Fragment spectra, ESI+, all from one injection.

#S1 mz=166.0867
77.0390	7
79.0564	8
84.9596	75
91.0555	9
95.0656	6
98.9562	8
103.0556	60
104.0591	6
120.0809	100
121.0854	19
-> The ion is C9H12NO2+. A better scan would help confirm this. Elutes at 103 s.

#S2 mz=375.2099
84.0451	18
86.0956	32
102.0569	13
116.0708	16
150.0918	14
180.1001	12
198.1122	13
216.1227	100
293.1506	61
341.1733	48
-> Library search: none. No formula scored well. Low-mass fragments fit 150.0918 C9H12NO+, 116.0708 C5H10NO2+, 86.0956 C5H12N+, 84.0451 C4H6NO+. Elutes at 104 s.

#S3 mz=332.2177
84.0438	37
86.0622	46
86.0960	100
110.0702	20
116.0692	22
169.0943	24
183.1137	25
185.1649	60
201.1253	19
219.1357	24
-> Ion formula probably C15H30N3O5+. Elutes at 105 s.
Peak formulas, by exact mass: 84.0438 = C4H6NO+; 86.0960 = C5H12N+; 183.1137 = C9H15N2O2+; 185.1649 = C10H21N2O+; 201.1253 = C12H15N3+•; 219.1357 = C12H17N3O+•
Candidates for C15H29N3O5 [M+H]+, with the chance of each: 0.13 Marimastat, CNC(=O)C(NC(=O)C(CC(C)C)C(O)C(=O)NO)C(C)(C)C; 0.04 Leu-Val-Thr, CC(C)CC(N)C(=O)NC(C(=O)NC(C(=O)O)C(C)O)C(C)C; 0.04 Ile-Ser-Ile, CCC(C)C(N)C(=O)NC(CO)C(=O)NC(C(=O)O)C(C)CC; 0.03 Leu-Thr-Val, CC(C)CC(N)C(=O)NC(C(=O)NC(C(=O)O)C(C)C)C(C)O; 0.76 none of these

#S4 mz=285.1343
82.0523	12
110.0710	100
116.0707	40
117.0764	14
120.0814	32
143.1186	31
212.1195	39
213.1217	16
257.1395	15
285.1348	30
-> [M+H]+ of C15H16N4O2; a weak lead is CYCLO(-HIS-PHE), O=C1NC(Cc2cnc[nH]2)C(=O)NC1Cc1ccccc1 or something close to it. Likely class: Carboxylic acids and derivatives. Elutes at 106 s.
Peak formulas, by exact mass: 110.0710 = C5H8N3+; 116.0707 = C5H10NO2+; 120.0814 = C8H10N+; 257.1395 = C14H17N4O+ (CO lost); 285.1348 = C15H17N4O2+ (precursor)
Candidates for C15H16N4O2 [M+H]+, with the chance of each: 0.56 CYCLO(-HIS-PHE), O=C1NC(Cc2cnc[nH]2)C(=O)NC1Cc1ccccc1; 0.44 none of these

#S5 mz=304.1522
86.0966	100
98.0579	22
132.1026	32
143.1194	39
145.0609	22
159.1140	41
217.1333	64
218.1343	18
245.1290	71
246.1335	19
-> The ion is C12H22N3O6+. A better scan would help confirm this. Elutes at 107 s.

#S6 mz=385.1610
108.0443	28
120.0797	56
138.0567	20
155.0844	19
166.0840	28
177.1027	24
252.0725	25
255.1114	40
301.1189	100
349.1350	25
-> Ion formula probably C17H25N2O8+. Elutes at 107 s.
Peak formulas, by exact mass: 108.0443 = C6H6NO+; 177.1027 = C10H13N2O+; 252.0725 = C8H14NO8+; 255.1114 = C15H15N2O2+; 301.1189 = C16H17N2O4+ (CH8O4 lost)

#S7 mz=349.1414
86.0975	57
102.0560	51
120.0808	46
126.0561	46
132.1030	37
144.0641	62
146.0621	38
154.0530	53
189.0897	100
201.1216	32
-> Ion formula probably C17H21N2O6+. A better scan would help confirm this. Elutes at 107 s.

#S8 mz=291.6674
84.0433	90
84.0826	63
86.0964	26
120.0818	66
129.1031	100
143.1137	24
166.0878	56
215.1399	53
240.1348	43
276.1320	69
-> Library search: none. No formula scored well. Low-mass fragments fit 86.0964 C5H12N+. Elutes at 108 s.

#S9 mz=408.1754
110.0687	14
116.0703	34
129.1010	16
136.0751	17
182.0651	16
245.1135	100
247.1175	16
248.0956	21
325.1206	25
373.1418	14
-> C19H26N3O7+; most likely C19H25N3O7 as [M+H]+. No structure assigned. A better scan would help confirm this. Elutes at 109 s.
Peak formulas, by exact mass: 116.0703 = C5H10NO2+; 136.0751 = C8H10NO+; 182.0651 = C5H12NO6+; 245.1135 = C10H17N2O5+; 248.0956 = C16H12N2O+•; 373.1418 = C19H21N2O6+ (H2O + NH3 lost)
Candidates for C19H25N3O7 [M+H]+, with the chance of each: 0.10 Tyr-Pro-Glu, NC(Cc1ccc(O)cc1)C(=O)N1CCCC1C(=O)NC(CCC(=O)O)C(=O)O; 0.06 Tyr-Glu-Pro, NC(Cc1ccc(O)cc1)C(=O)NC(CCC(=O)O)C(=O)N1CCCC1C(=O)O; 0.84 none of these

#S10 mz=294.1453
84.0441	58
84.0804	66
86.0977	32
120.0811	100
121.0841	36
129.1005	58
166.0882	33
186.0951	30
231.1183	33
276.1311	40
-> C14H20N3O4+; most likely C14H19N3O4 as [M+H]+. No structure assigned. Elutes at 109 s.

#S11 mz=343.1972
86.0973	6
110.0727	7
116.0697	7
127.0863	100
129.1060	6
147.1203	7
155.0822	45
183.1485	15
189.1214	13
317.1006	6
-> Ion formula probably C15H27N4O5+. Elutes at 109 s.
Peak formulas, by exact mass: 86.0973 = C5H12N+; 116.0697 = C5H10NO2+; 127.0863 = C6H11N2O+; 155.0822 = C7H11N2O2+; 183.1485 = C10H19N2O+
Candidates for C15H26N4O5 [M+H]+, with the chance of each: 0.05 CC(C)CC(NC(=O)CNC(=O)C1CCCN1C(=O)CN)C(=O)O; 0.04 CC(C)CC(N)C(=O)N1CCCC1C(=O)NCC(=O)NCC(=O)O; 0.04 CC(C)CC1NC(=O)CNC(=O)C(CCN)NC(=O)C(C)OC1=O (in silico); 0.87 none of these

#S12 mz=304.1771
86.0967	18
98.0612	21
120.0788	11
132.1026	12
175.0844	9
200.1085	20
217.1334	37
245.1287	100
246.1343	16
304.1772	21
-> Likely N=C(N)NCCCC1NC(=O)C(Cc2ccccc2)NC1=O or a close isomer (C15H21N5O2, [M+H]+). Elutes at 111 s.
Peak formulas, by exact mass: 86.0967 = C5H12N+; 132.1026 = C6H14NO2+; 217.1334 = C13H17N2O+ (C2H5N3O lost); 245.1287 = C14H17N2O2+ (CH5N3 lost); 304.1772 = C15H22N5O2+ (precursor)
Candidates for C15H21N5O2 [M+H]+, with the chance of each: 0.72 N=C(N)NCCCC1NC(=O)C(Cc2ccccc2)NC1=O; 0.28 none of these

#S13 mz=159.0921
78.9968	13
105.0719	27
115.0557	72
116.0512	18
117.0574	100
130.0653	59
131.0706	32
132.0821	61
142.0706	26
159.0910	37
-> The ion is C10H11N2+. A better scan would help confirm this. Elutes at 113 s.

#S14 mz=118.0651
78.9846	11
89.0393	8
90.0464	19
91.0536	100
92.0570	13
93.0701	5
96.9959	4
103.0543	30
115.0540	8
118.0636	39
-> The ion is C8H8N+. A better scan would help confirm this. Elutes at 114 s.
Peak formulas, by exact mass: 89.0393 = C7H5+ (CH3N lost); 90.0464 = C7H6+•; 91.0536 = C7H7+ (HCN lost)

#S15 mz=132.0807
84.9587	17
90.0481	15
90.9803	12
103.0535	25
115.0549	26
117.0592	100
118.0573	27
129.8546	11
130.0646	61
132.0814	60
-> The ion is C9H10N+. A better scan would help confirm this. Elutes at 115 s.

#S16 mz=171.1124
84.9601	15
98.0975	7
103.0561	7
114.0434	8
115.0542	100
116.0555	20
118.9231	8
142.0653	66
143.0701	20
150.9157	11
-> Ion formula probably C8H15N2O2+. Some main peaks are unassigned, so the spectrum may be mixed. Elutes at 115 s.

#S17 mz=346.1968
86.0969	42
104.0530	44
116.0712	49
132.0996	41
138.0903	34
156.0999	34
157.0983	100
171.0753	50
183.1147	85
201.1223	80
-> Ion formula probably C15H28N3O6+. A better scan would help confirm this. Elutes at 115 s.

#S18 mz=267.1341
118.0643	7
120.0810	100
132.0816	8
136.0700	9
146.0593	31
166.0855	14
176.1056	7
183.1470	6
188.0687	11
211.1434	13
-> C13H19N2O4+; most likely C13H18N2O4 as [M+H]+. No structure assigned. Likely class: Carboxylic acids and derivatives. Elutes at 115 s.
Peak formulas, by exact mass: 118.0643 = C8H8N+; 120.0810 = C8H10N+; 132.0816 = C9H10N+; 146.0593 = C9H8NO+; 166.0855 = C9H12NO2+; 211.1434 = C11H19N2O2+ (C2O2 lost)

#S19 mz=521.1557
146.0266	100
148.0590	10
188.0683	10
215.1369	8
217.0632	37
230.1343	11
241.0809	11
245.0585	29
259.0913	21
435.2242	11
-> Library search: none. No formula scored well. Elutes at 115 s.

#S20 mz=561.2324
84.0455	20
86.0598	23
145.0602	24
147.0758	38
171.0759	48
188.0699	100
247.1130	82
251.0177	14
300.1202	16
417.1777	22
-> [M+NH4]+ of C23H34N3O10P; a weak lead is phosphoramidon, CC(C)CC(NP(=O)(O)OC1OC(C)C(O)C(O)C1O)C(=O)NC(Cc1c[nH]c2ccccc12)C(=O)O or something close to it. A better scan would help confirm this. Elutes at 116 s.
Peak formulas, by exact mass: 86.0598 = C4H8NO+; 145.0602 = C5H9N2O3+; 147.0758 = C5H11N2O3+; 171.0759 = C7H11N2O3+; 188.0699 = C11H10NO2+; 247.1130 = C18H15O+
Candidates for C23H34N3O10P [M+NH4]+, with the chance of each: 0.35 phosphoramidon, CC(C)CC(NP(=O)(O)OC1OC(C)C(O)C(O)C1O)C(=O)NC(Cc1c[nH]c2ccccc12)C(=O)O; 0.65 none of these

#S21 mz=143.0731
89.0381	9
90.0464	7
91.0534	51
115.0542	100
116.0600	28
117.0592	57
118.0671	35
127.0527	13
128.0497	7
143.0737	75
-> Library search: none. No formula scored well. Low-mass fragments fit 128.0497 C9H6N+, 115.0542 C9H7+, 89.0381 C7H5+. Elutes at 117 s.

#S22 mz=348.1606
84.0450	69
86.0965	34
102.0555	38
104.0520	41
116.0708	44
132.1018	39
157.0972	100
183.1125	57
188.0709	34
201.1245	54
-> Ion formula probably C14H26N3O5S+. Elutes at 118 s.
Peak formulas, by exact mass: 84.0450 = C4H6NO+; 86.0965 = C5H12N+; 102.0555 = C4H8NO2+; 104.0520 = C4H10NS+; 116.0708 = C5H10NO2+; 132.1018 = C6H14NO2+; 157.0972 = C7H13N2O2+; 183.1125 = C9H15N2O2+; 188.0709 = C11H10NO2+; 201.1245 = C9H17N2O3+
Candidates for C14H25N3O5S [M+H]+, with the chance of each: 0.14 Thr-Met-Pro, CSCCC(NC(=O)C(N)C(C)O)C(=O)N1CCCC1C(=O)O; 0.86 none of these

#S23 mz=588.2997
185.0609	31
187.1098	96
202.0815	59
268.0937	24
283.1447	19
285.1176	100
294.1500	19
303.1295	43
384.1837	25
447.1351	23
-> Ion formula probably C24H42N7O10+. A better scan would help confirm this. Elutes at 118 s.
Peak formulas, by exact mass: 185.0609 = C12H9O2+; 187.1098 = C11H13N3+•; 202.0815 = C7H12N3O4+; 283.1447 = C17H19N2O2+; 285.1176 = C10H21O9+; 294.1500 = C19H20NO2+; 384.1837 = C11H26N7O8+; 447.1351 = C14H21N7O10+•

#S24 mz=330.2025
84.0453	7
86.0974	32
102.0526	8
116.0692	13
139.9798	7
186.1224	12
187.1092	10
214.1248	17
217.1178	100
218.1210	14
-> Ion formula probably C15H28N3O5+. Elutes at 124 s.
Peak formulas, by exact mass: 84.0453 = C4H6NO+; 86.0974 = C5H12N+; 217.1178 = C9H17N2O4+
Candidates for C15H27N3O5 [M+H]+, with the chance of each: 0.15 Ile-Thr-Pro, CCC(C)C(N)C(=O)NC(C(=O)N1CCCC1C(=O)O)C(C)O; 0.10 Leu-Pro-Thr, CC(C)CC(N)C(=O)N1CCCC1C(=O)NC(C(=O)O)C(C)O; 0.08 Ile-Pro-Thr, CCC(C)C(N)C(=O)N1CCCC1C(=O)NC(C(=O)O)C(C)O; 0.05 Leu-Thr-Pro, CC(C)CC(N)C(=O)NC(C(=O)N1CCCC1C(=O)O)C(C)O; 0.62 none of these

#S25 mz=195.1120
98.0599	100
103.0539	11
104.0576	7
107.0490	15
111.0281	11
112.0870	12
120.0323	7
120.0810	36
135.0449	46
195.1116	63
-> Ion formula probably C10H15N2O2+. Elutes at 124 s.
Peak formulas, by exact mass: 98.0599 = C5H8NO+ (C5H7NO lost); 103.0539 = C8H7+ (C2H8N2O2 lost); 107.0490 = C7H7O+ (C3H8N2O lost); 120.0810 = C8H10N+ (C2H5NO2 lost); 135.0449 = C8H7O2+ (C2H8N2 lost); 195.1116 = C10H15N2O2+ (precursor)

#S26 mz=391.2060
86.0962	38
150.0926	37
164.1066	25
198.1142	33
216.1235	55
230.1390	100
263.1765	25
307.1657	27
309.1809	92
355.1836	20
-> C17H31N2O8+; most likely C17H30N2O8 as [M+H]+. No structure assigned. Likely class: Carboxylic acids and derivatives. A better scan would help confirm this. Elutes at 124 s.
Peak formulas, by exact mass: 86.0962 = C5H12N+; 164.1066 = C10H14NO+; 198.1142 = C13H14N2+•; 216.1235 = C10H18NO4+; 230.1390 = C11H20NO4+; 263.1765 = C15H23N2O2+; 307.1657 = C16H23N2O4+ (CH8O4 lost); 309.1809 = C16H25N2O4+ (CH6O4 lost)
Candidates for C17H30N2O8 [M+H]+, with the chance of each: 0.10 CC(C)CC(NCC(=O)C(O)C(O)C(O)CO)C(=O)N1CCCC1C(=O)O (in silico); 0.03 CCC(C)C(NCC(=O)C(O)C(O)C(O)CO)C(=O)N1CCCC1C(=O)O (in silico); 0.87 none of these

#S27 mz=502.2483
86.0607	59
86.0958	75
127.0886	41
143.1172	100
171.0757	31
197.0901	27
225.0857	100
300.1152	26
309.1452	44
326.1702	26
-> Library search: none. No formula scored well. Low-mass fragments fit 171.0757 C7H11N2O3+, 86.0958 C5H12N+, 86.0607 C4H8NO+. Elutes at 128 s.

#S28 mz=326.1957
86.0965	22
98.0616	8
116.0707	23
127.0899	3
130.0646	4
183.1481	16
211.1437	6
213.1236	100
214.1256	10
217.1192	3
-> Ion formula probably C17H28NO5+. Some main peaks are unassigned, so the spectrum may be mixed. Elutes at 128 s.

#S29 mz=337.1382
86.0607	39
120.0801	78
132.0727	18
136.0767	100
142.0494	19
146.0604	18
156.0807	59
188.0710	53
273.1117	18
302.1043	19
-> Ion formula probably C16H21N2O6+. A better scan would help confirm this. Elutes at 130 s.
Peak formulas, by exact mass: 86.0607 = C4H8NO+; 120.0801 = C8H10N+; 136.0767 = C8H10NO+; 142.0494 = C6H8NO3+; 146.0604 = C9H8NO+; 156.0807 = C11H10N+; 188.0710 = C11H10NO2+

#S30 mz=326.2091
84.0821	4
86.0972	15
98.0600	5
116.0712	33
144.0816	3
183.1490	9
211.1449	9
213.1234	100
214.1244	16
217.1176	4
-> [M+H]+ of C16H27N3O4; a weak lead is Ile-Pro-Pro, CCC(C)C(N)C(=O)N1CCCC1C(=O)N1CCCC1C(=O)O or something close to it. Likely class: Polypeptides. Elutes at 131 s.
Peak formulas, by exact mass: 86.0972 = C5H12N+; 98.0600 = C5H8NO+; 116.0712 = C5H10NO2+; 183.1490 = C10H19N2O+; 211.1449 = C11H19N2O2+; 213.1234 = C10H17N2O3+; 217.1176 = C9H17N2O4+
Candidates for C16H27N3O4 [M+H]+, with the chance of each: 0.34 Ile-Pro-Pro, CCC(C)C(N)C(=O)N1CCCC1C(=O)N1CCCC1C(=O)O; 0.30 Leu-Pro-Pro, CC(C)CC(N)C(=O)N1CCCC1C(=O)N1CCCC1C(=O)O; 0.36 none of these

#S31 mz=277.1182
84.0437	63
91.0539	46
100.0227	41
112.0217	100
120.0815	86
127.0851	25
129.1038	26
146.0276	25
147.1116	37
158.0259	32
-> Ion formula probably C14H17N2O4+. A better scan would help confirm this. Some main peaks are unassigned, so the spectrum may be mixed. Elutes at 131 s.

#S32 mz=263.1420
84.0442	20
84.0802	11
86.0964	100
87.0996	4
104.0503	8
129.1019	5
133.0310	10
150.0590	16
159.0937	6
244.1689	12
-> C11H23N2O3S+; most likely C11H22N2O3S as [M+H]+. No structure assigned. Likely class: Carboxylic acids and derivatives. A better scan would help confirm this. Elutes at 132 s.
Peak formulas, by exact mass: 84.0442 = C4H6NO+; 84.0802 = C5H10N+; 86.0964 = C5H12N+; 104.0503 = C7H6N+; 129.1019 = C6H13N2O+; 133.0310 = C5H9O2S+; 150.0590 = C5H12NO2S+

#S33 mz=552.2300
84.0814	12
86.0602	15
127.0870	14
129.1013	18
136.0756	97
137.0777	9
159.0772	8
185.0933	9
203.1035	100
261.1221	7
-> [M+H]+ of C24H33N5O10; a weak lead is CC(NC(=O)C(N)CC(=O)O)C(=O)NC(Cc1ccc(O)cc1)C(=O)N1CCCC1C(=O)NC(CO)C(=O)O or something close to it. Likely class: Polypeptides. Elutes at 133 s.
Peak formulas, by exact mass: 84.0814 = C5H10N+; 86.0602 = C4H8NO+; 127.0870 = C6H11N2O+; 136.0756 = C8H10NO+; 159.0772 = C6H11N2O3+; 185.0933 = C8H13N2O3+; 203.1035 = C8H15N2O4+
Candidates for C24H33N5O10 [M+H]+, with the chance of each: 0.07 CC(NC(=O)C(N)CC(=O)O)C(=O)NC(Cc1ccc(O)cc1)C(=O)N1CCCC1C(=O)NC(CO)C(=O)O; 0.03 NCC(=O)NC(CCC(=O)O)C(=O)NC(Cc1ccc(O)cc1)C(=O)N1CCCC1C(=O)NC(CO)C(=O)O (in silico); 0.90 none of these

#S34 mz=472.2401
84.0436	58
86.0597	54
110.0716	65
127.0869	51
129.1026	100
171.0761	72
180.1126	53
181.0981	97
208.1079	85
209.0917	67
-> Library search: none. No formula scored well. Low-mass fragments fit 171.0761 C7H11N2O3+, 129.1026 C6H13N2O+, 127.0869 C6H11N2O+, 86.0597 C4H8NO+, 84.0436 C4H6NO+. Elutes at 134 s.

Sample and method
Organism or sample type: Propionibacterium acidifaciens
Instrument: maXis
Preparation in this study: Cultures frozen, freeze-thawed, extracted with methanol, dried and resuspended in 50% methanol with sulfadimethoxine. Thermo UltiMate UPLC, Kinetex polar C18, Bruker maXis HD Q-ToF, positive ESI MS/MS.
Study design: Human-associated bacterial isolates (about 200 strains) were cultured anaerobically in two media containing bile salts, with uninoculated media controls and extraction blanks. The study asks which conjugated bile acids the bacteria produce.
Strain: Propionibacterium acidifaciens F0233
Extract: methanol
Material: bacterial culture
Time: 72 h anaerobic incubation
Method: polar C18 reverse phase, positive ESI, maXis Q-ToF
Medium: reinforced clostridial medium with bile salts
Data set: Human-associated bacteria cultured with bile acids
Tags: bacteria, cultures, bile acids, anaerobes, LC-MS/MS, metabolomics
